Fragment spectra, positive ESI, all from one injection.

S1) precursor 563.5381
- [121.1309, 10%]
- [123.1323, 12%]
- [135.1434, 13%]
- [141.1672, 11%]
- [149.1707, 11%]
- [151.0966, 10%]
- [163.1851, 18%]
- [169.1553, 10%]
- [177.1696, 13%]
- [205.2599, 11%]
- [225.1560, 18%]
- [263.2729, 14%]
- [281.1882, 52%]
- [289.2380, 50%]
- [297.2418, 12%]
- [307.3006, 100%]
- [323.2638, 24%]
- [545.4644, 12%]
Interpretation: Tentative composition C37H71O3+. tR 1736 s.

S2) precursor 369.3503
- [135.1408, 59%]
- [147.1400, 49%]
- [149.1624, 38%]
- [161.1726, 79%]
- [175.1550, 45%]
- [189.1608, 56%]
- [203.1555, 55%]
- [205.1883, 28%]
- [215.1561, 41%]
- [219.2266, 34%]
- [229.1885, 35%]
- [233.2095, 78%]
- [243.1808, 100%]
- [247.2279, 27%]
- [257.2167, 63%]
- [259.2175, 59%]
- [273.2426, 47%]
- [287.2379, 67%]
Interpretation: Tentative composition C27H45+. A better scan would help confirm this. Much of the strong signal is not assigned to this ion. tR 1738 s.

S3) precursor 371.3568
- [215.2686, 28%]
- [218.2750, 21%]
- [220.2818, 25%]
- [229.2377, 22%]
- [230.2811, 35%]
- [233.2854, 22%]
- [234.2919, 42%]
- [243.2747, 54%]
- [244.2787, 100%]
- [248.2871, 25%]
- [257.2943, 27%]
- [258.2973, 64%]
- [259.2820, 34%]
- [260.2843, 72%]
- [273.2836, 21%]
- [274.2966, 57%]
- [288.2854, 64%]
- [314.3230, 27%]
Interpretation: Tentative composition C27H45+. What was isolated is the M+2 isotope of that ion. tR 1739 s.

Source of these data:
Organism or sample type: Homo sapiens
Study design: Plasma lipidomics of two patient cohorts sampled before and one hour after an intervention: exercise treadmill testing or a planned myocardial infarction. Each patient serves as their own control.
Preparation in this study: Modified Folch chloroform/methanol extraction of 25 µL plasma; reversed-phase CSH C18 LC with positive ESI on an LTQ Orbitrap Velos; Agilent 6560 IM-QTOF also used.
Sample metadata: extract: modified Folch chloroform/methanol; method: LC-MS positive mode, Orbitrap Velos, CSH column; material: plasma
Title: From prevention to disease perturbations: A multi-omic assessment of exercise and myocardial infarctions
